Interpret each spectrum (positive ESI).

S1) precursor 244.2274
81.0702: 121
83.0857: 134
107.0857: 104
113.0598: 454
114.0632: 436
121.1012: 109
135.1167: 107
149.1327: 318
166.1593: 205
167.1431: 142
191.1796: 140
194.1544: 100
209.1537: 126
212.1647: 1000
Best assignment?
Ion formula C14H30NO2+; adduct and structure open. Much of the strong signal is not assigned to this ion. It comes off at 8.4 min.

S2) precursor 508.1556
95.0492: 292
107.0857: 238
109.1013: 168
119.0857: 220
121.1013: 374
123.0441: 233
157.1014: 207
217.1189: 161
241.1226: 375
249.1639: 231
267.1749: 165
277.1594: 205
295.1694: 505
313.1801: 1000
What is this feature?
Small ions: 157.1014 C12H13+, 123.0441 C7H7O2+, 121.1013 C9H13+, 119.0857 C9H11+, 109.1013 C8H13+, 107.0857 C8H11+, 95.0492 C6H7O+. It comes off at 9.6 min.

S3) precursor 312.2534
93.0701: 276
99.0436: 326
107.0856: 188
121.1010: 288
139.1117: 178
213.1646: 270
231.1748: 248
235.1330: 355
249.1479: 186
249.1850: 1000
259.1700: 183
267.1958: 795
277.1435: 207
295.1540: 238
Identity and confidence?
Ion C18H34NO3+, likely [M+NH4]+ of C18H30O3; structure open. (p = 0.78). It comes off at 7.6 min.
Fragment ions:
  267.1958 C16H27O3+ (loss of C2H7N)
  249.1850 C16H25O2+ (loss of C2H9NO)
  231.1748 C16H23O+ (loss of C2H11NO2)
  213.1646 C16H21+ (loss of C2H13NO3)
  139.1117 C9H15O+
  121.1010 C9H13+
  107.0856 C8H11+
  99.0436 C5H7O2+
  93.0701 C7H9+

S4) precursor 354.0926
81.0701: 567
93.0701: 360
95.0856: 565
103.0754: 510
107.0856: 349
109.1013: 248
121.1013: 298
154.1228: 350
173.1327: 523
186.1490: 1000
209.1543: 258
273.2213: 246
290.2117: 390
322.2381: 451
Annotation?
Small ions: 121.1013 C9H13+, 109.1013 C8H13+, 107.0856 C8H11+, 103.0754 C5H11O2+, 95.0856 C7H11+, 93.0701 C7H9+, 81.0701 C6H9+. Formula candidates: C17H21ClNO3S+, score 0.29. It comes off at 10.0 min.

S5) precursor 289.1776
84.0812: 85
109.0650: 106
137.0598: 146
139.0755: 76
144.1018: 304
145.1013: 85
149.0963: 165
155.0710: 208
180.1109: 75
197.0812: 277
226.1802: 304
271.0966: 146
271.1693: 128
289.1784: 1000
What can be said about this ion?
Small ions: 149.0963 C10H13O+, 144.1018 C7H14NO2+, 139.0755 C8H11O2+, 137.0598 C8H9O2+, 109.0650 C7H9O+, 84.0812 C5H10N+. Commonly read as 84.0812 (lysine or pipecolate immonium), though other structures fit. It comes off at 7.6 min.

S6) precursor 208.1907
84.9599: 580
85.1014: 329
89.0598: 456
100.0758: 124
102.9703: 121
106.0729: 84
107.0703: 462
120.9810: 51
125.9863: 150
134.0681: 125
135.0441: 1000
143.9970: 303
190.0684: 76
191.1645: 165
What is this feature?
Ion formula C10H26NO3+; adduct and structure open. It comes off at 7.6 min.

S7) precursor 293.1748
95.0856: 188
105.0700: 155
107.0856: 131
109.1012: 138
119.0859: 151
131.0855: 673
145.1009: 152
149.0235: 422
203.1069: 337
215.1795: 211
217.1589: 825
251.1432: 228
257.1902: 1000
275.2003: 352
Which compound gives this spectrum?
Ion C17H25O4+, likely [M+H]+ of C17H24O4; structure open. (p = 0.94). It comes off at 9.9 min.
Fragment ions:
  217.1589 C15H21O+ (loss of C2H4O3)
  215.1795 C16H23+ (loss of CH2O4)
  203.1069 C13H15O2+ (loss of C4H10O2)
  149.0235 C8H5O3+
  145.1009 C11H13+
  131.0855 C10H11+
  119.0859 C9H11+
  109.1012 C8H13+
  107.0856 C8H11+
  105.0700 C8H9+
  95.0856 C7H11+

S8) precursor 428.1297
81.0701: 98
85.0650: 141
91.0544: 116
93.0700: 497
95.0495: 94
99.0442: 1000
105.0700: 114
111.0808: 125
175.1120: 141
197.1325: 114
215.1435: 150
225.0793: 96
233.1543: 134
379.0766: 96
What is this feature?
Formula candidates: C17H22N3O10+, score 0.76; C26H19FNO4+, score 0.18. The first would be C17H21N3O10 as [M+H]+. If C17H22N3O10+: fragments: 379.0766 C16H15N2O9+, 233.1543 C15H21O2+, 215.1435 C15H19O+, 197.1325 C15H17+, 175.1120 C12H15O+, 111.0808 C7H11O+, 105.0700 C8H9+, 99.0442 C5H7O2+, 95.0495 C6H7O+, 93.0700 C7H9+, 91.0544 C7H7+, 85.0650 C5H9O+, 81.0701 C6H9+. It comes off at 9.9 min.

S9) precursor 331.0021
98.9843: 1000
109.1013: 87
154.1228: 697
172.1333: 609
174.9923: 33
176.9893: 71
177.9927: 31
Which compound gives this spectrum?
Small ions: 109.1013 C8H13+. It comes off at 9.5 min.

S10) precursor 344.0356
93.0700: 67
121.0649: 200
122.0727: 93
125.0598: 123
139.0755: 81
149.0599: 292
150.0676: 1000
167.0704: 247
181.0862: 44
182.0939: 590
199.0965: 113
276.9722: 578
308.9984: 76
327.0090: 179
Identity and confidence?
Neutral losses: NH3 to 327.0090. Small ions: 139.0755 C8H11O2+, 125.0598 C7H9O2+, 121.0649 C8H9O+, 93.0700 C7H9+. Formula candidates: C14H15ClNO5S+, score 0.44. It comes off at 7.8 min.

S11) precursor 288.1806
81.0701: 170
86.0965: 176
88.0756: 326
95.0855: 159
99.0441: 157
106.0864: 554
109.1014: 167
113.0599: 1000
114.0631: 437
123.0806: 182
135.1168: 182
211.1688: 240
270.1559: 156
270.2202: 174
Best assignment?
Best ion formula, uncertain: C14H26NO5+. (p = 0.77). It comes off at 8.7 min.
Fragment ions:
  211.1688 C13H23O2+ (loss of CH3NO3)
  135.1168 C10H15+
  123.0806 C8H11O+
  113.0599 C6H9O2+
  109.1014 C8H13+
  106.0864 C4H12NO2+
  99.0441 C5H7O2+
  95.0855 C7H11+
  88.0756 C4H10NO+
  86.0965 C5H12N+
  81.0701 C6H9+

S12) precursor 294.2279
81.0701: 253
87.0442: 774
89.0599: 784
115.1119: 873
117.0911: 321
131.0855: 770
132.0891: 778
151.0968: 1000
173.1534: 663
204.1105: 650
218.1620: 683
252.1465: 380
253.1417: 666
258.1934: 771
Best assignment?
Ion formula C14H32NO5+; adduct and structure open. This scan alone may not settle the call. (p = 0.97). It comes off at 9.9 min.
Fragment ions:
  173.1534 C10H21O2+
  151.0968 C6H15O4+
  131.0855 C10H11+
  117.0911 C6H13O2+
  115.1119 C7H15O+
  89.0599 C4H9O2+
  87.0442 C4H7O2+
  81.0701 C6H9+

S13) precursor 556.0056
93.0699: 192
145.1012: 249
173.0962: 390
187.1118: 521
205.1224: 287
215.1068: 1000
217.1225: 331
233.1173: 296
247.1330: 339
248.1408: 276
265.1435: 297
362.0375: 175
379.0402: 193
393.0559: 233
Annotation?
Small ions: 145.1012 C11H13+, 93.0699 C7H9+. It comes off at 9.7 min.

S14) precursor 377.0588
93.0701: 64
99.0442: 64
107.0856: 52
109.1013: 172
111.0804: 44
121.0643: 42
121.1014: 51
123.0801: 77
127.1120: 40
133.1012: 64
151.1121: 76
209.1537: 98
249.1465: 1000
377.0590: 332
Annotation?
Small ions: 151.1121 C10H15O+, 133.1012 C10H13+, 123.0801 C8H11O+, 121.1014 C9H13+, 109.1013 C8H13+, 107.0856 C8H11+, 99.0442 C5H7O2+, 93.0701 C7H9+. It comes off at 8.9 min.

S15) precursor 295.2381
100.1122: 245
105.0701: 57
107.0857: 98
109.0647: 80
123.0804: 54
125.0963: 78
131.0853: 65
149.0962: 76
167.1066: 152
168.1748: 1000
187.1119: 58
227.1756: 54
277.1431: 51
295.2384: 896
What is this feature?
Best ion formula, uncertain: C17H31N2O2+. (p = 0.72). It comes off at 6.9 min.
Fragment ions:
  295.2384 C17H31N2O2+ (precursor)
  227.1756 C12H23N2O2+ (loss of C5H8)
  168.1748 C11H22N+
  167.1066 C10H15O2+
  149.0962 C10H13O+
  131.0853 C10H11+
  125.0963 C8H13O+
  123.0804 C8H11O+
  109.0647 C7H9O+
  107.0857 C8H11+
  105.0701 C8H9+
  100.1122 C6H14N+

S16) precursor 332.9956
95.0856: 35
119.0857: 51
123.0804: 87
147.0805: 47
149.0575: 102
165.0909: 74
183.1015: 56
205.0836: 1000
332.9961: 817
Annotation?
Small ions: 123.0804 C8H11O+, 119.0857 C9H11+. It comes off at 7.1 min.

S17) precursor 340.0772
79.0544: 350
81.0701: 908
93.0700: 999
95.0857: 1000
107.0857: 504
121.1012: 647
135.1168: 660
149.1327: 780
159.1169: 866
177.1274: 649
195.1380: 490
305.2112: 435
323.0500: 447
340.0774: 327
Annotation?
Neutral losses: NH3 to 323.0500. Small ions: 135.1168 C10H15+, 121.1012 C9H13+, 107.0857 C8H11+, 95.0857 C7H11+, 93.0700 C7H9+, 81.0701 C6H9+, 79.0544 C6H7+. Formula candidates: C16H19ClNO3S+, score 0.35. It comes off at 9.2 min.

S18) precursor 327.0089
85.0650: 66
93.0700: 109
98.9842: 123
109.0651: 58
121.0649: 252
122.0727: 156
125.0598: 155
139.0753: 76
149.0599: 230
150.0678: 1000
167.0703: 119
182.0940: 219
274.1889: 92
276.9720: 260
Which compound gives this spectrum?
Small ions: 125.0598 C7H9O2+, 121.0649 C8H9O+, 109.0651 C7H9O+, 93.0700 C7H9+, 85.0650 C5H9O+. Formula candidates: C14H12ClO5S+, score 0.29; C11H12BrN4O3+, score 0.09. It comes off at 7.8 min.

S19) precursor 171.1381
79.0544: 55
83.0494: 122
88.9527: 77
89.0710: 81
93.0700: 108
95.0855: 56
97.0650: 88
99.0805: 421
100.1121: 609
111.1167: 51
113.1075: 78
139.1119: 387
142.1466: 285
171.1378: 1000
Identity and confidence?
Ion C10H19O2+, likely [M+H]+ of C10H18O2; structure open. It comes off at 9.3 min.

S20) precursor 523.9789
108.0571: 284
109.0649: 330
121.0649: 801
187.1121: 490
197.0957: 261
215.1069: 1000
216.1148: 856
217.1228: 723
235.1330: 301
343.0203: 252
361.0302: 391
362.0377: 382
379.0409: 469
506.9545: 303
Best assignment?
Formula candidates: C16H19BrN3O8S2+, score 0.60. If C16H19BrN3O8S2+: fragment formulas: 506.9545 C16H16BrN2O8S2+, 379.0409 C16H15N2O5S2+, 362.0377 C13H16NO7S2+, 235.1330 C14H19O3+, 217.1228 C14H17O2+, 215.1069 C14H15O2+, 187.1121 C13H15O+, 121.0649 C8H9O+, 109.0649 C7H9O+. It comes off at 9.5 min.

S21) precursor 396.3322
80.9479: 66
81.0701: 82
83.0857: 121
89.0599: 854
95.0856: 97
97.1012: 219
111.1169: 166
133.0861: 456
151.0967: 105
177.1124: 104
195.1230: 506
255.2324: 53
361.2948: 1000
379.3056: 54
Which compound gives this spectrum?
Ion C20H46NO6+, likely [M+NH4]+ of C20H42O6; structure open. (p = 0.99). It comes off at 9.0 min.
Ranked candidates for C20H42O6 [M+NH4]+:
  CCCCCCCCCCC(O)COCCOCCOCCOCCO, p=0.23
  OCCCCCCCCCCCCOCCOCCOCCOCCO, p=0.06
  not listed, p=0.71
Fragment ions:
  379.3056 C20H43O6+ (loss of NH3)
  361.2948 C20H41O5+ (loss of H2O + NH3)
  195.1230 C8H19O5+
  177.1124 C8H17O4+
  151.0967 C6H15O4+
  133.0861 C6H13O3+
  111.1169 C8H15+
  97.1012 C7H13+
  95.0856 C7H11+
  89.0599 C4H9O2+
  83.0857 C6H11+
  81.0701 C6H9+

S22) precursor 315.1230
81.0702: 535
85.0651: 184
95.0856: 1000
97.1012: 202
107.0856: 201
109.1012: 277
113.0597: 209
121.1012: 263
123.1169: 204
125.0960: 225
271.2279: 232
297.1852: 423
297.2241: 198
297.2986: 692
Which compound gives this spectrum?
Best ion formula, uncertain: C18H19O5+. (p = 0.80). It comes off at 9.8 min.
Fragment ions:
  125.0960 C8H13O+
  121.1012 C9H13+
  113.0597 C6H9O2+
  109.1012 C8H13+
  107.0856 C8H11+
  97.1012 C7H13+
  95.0856 C7H11+
  85.0651 C5H9O+
  81.0702 C6H9+

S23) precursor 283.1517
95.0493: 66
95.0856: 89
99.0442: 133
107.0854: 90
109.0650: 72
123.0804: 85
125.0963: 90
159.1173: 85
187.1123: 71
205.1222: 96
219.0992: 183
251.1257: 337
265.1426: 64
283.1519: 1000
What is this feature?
Ion C13H24NaO5+, likely [M+Na]+ of C13H24O5; structure open. (p = 0.81). It comes off at 7.3 min.
Fragment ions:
  283.1519 C13H24NaO5+ (precursor)
  251.1257 C12H20NaO4+ (loss of CH4O)
  205.1222 C13H17O2+ (loss of H7NaO3)
  187.1123 C13H15O+ (loss of H9NaO4)
  159.1173 C12H15+
  125.0963 C8H13O+
  123.0804 C8H11O+
  109.0650 C7H9O+
  107.0854 C8H11+
  99.0442 C5H7O2+
  95.0856 C7H11+
  95.0493 C6H7O+

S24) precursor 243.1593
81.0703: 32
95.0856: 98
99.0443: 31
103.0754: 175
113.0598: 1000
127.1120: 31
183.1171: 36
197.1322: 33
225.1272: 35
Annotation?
Ion C13H23O4+, likely [M+H]+ of C13H22O4; structure open. (p = 0.85). It comes off at 8.5 min.
Fragment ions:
  113.0598 C6H9O2+
  103.0754 C5H11O2+
  95.0856 C7H11+

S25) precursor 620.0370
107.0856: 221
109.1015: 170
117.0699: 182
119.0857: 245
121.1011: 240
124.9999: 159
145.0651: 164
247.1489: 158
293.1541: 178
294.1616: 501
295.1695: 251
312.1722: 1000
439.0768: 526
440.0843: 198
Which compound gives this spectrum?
Small ions: 121.1011 C9H13+, 119.0857 C9H11+, 117.0699 C9H9+, 109.1015 C8H13+, 107.0856 C8H11+. It comes off at 9.8 min.

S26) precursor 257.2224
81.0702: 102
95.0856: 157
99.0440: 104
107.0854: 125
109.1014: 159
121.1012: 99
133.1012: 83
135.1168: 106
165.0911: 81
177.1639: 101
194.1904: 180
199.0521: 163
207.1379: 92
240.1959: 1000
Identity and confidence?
Ion formula C14H29N2O2+; adduct and structure open. This scan alone may not settle the call. (p = 0.90). It comes off at 7.0 min.
Fragment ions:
  240.1959 C14H26NO2+ (loss of NH3)
  194.1904 C13H24N+ (loss of CH5NO2)
  177.1639 C13H21+ (loss of CH8N2O2)
  135.1168 C10H15+
  133.1012 C10H13+
  121.1012 C9H13+
  109.1014 C8H13+
  107.0854 C8H11+
  99.0440 C5H7O2+
  95.0856 C7H11+
  81.0702 C6H9+

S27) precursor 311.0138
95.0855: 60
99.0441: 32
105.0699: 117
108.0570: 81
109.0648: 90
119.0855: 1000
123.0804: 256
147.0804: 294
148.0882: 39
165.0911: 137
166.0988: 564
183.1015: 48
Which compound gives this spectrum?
Small ions: 109.0648 C7H9O+, 105.0699 C8H9+, 95.0855 C7H11+. It comes off at 7.0 min.

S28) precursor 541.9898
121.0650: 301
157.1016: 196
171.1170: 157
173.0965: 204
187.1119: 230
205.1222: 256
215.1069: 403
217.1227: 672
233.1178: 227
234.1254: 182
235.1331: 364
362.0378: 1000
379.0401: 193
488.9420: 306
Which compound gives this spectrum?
Small ions: 171.1170 C13H15+, 157.1016 C12H13+, 121.0650 C8H9O+. It comes off at 8.3 min.

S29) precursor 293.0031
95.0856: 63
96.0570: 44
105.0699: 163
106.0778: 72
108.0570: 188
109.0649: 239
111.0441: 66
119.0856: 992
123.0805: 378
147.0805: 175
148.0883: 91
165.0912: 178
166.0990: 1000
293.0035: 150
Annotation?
Unknown. It comes off at 7.0 min.

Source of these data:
Source given for the study: environmental samples
Instrument: Q Exactive
Material: reef water dissolved organic matter
Setting: coral reef
Data set: Moorea2021 Diel PearlJam Recharge
Keywords: Coral reefs, DOM
